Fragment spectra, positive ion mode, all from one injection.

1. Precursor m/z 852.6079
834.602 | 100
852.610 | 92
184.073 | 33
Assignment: Probably PC 40:5;O, C48H86NO9P, as [M+H]+. Estimated probability 0.76. Retention 312 s.
Annotated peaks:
184.073: C5H15NO4P+
834.602: C48H85NO8P+ (loss of H2O)
852.610: C48H87NO9P+ precursor

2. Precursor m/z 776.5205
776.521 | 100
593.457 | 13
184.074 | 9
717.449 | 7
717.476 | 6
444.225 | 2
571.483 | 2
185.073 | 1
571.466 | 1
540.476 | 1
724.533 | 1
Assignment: C42H76NNaO8P+; most likely C42H76NO8P as [M+Na]+. No structure assigned. Likely class: Glycerophospholipids. Estimated probability 0.83. Retention 314 s.
Annotated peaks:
717.449: C39H67NaO8P+ (loss of C3H9N)
717.476: C39H69NNaO7P+•
724.533: C41H75NO7P+ (loss of CHNaO)
776.521: C42H76NNaO8P+ precursor

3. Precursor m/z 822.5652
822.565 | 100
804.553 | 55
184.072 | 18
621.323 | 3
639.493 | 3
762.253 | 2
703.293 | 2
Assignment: Probably PC 38:6;O, C46H80NO9P, as [M+H]+. Estimated probability 0.82. Retention 281 s.
Annotated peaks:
184.072: C9H12O4+•
804.553: C46H79NO8P+ (loss of H2O)
822.565: C46H81NO9P+ precursor

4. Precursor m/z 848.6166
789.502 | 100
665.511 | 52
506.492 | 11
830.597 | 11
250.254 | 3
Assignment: Ion formula probably C45H86NO13+. Retention 332 s.

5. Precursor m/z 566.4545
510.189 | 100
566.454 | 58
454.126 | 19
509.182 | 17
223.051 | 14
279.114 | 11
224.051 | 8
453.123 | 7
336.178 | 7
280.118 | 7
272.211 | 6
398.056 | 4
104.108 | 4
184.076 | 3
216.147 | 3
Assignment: Ion formula probably C30H65NO6P+. Retention 277 s.

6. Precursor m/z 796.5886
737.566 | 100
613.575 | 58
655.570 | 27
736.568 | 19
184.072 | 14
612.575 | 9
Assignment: Ion formula probably C45H83NO8P+. Retention 441 s.

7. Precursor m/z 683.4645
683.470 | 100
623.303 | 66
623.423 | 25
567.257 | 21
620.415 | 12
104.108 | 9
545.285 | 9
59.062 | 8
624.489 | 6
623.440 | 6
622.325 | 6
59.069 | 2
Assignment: By mass alone: 104.108 C5H14NO+, 59.062 C2H7N2+. Formula: undetermined. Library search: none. Retention 299 s.

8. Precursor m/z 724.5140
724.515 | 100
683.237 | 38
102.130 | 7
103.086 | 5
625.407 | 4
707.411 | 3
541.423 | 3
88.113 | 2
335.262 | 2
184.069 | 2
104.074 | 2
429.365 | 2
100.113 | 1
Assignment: By mass alone: 103.086 C4H11N2O+, 88.113 C5H14N+. Formula: undetermined. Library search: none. Retention 296 s.

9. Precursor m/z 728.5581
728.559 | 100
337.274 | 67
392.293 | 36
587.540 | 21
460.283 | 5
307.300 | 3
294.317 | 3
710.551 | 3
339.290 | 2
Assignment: Tentatively the lipid PE O-36:3 (C41H78NO7P, [M+H]+). Estimated probability 0.52. Retention 435 s.
Annotated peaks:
294.317: C20H40N+
307.300: C21H39O+
337.274: C21H37O3+
460.283: C23H43NO6P+
587.540: C39H71O3+ (loss of C2H8NO4P)
728.559: C41H79NO7P+ precursor

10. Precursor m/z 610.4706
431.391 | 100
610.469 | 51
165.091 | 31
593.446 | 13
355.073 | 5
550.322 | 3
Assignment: Tentatively Cc1c(C)c2c(c(C)c1OC1OC(CO)C(O)C(O)C1O)CCC(C)(CCCC(C)CCCC(C)CCCC(C)C)O2 or a related isomer (C35H60O7, [M+NH4]+). Likely class: Prenol lipids. Estimated probability 0.68. Retention 294 s.
Annotated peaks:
165.091: C10H13O2+
431.391: C29H51O2+ (loss of C6H13NO5)
593.446: C35H61O7+ (loss of NH3)
610.469: C35H64NO7+ precursor
Ranked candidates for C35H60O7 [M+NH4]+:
Cc1c(C)c2c(c(C)c1OC1OC(CO)C(O)C(O)C1O)CCC(C)(CCCC(C)CCCC(C)CCCC(C)C)O2: 0.68
Cc1c(C)c2c(c(C)c1OC1OC(C(O)CO)C(O)C1O)CCC(C)(CCCC(C)CCCC(C)CCCC(C)C)O2: 0.05
not listed: 0.27

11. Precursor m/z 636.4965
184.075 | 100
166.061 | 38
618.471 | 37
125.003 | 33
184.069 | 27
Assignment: C34H71NO7P+; most likely C34H70NO7P as [M+H]+. No structure assigned. Likely class: Glycerophospholipids. Estimated probability 0.90. Retention 353 s.

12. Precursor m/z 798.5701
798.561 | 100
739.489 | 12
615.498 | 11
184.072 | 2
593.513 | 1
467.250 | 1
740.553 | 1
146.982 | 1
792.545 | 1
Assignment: Probably PC 34:1;O, C42H82NO9P, as [M+Na]+. Estimated probability 0.80. Retention 355 s.
Annotated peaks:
146.982: C2H5NaO4P+
739.489: C39H73NaO9P+ (loss of C3H9N)
798.561: C42H82NNaO9P+ precursor

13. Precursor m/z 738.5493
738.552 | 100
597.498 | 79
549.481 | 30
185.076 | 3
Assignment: Probably HexCer 34:1;O3, C40H77NO9, as [M+Na]+. Another ion of the same compound would help confirm this. Estimated probability 0.84. Retention 359 s.

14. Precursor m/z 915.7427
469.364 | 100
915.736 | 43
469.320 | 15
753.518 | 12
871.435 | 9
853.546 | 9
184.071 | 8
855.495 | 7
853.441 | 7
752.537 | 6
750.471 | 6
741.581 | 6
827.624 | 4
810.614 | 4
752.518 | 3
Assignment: Ion formula probably C58H100NaO6+. A better scan would help confirm this. Estimated probability 0.73. Retention 330 s.
Annotated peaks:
469.364: C29H50NaO3+
741.581: C48H78NaO4+ (loss of C10H22O2)
915.736: C58H100NaO6+ precursor

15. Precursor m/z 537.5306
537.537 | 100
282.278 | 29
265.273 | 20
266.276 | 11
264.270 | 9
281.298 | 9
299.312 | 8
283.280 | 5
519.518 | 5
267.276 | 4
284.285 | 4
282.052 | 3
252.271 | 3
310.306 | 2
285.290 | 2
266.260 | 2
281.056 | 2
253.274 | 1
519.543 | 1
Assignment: Ion formula probably C34H69N2O2+. Retention 427 s.

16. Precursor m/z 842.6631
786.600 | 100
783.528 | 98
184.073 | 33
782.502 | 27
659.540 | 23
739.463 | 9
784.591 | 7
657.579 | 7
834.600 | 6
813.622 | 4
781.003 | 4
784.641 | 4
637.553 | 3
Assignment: C48H93NO8P+; most likely C48H92NO8P as [M+H]+. No structure assigned. Likely class: Glycerophospholipids. Estimated probability 0.79. Retention 418 s.
Annotated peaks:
184.073: C5H15NO4P+
657.579: C43H77O4+ (loss of C5H16NO4P)
659.540: C38H76O6P+ (loss of C10H17NO2)
784.591: C44H83NO8P+ (loss of C4H10)
786.600: C44H85NO8P+ (loss of C4H8)

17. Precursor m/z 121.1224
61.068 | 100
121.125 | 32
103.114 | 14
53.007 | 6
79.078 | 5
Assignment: Ion formula probably C6H17O2+. Much of the strong signal is not assigned to this ion. Retention 325 s.

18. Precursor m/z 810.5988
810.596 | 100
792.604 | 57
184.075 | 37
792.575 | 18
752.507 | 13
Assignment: Composition C46H85NO8P+; not identified further. Retention 311 s.

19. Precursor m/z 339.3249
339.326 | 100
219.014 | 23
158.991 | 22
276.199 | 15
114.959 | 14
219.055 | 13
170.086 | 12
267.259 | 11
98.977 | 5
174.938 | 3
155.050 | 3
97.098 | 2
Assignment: Ion formula probably C22H43O2+. A better scan would help confirm this. Retention 292 s.

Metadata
Run type: pooled QC
Method: positive ion mode
Title: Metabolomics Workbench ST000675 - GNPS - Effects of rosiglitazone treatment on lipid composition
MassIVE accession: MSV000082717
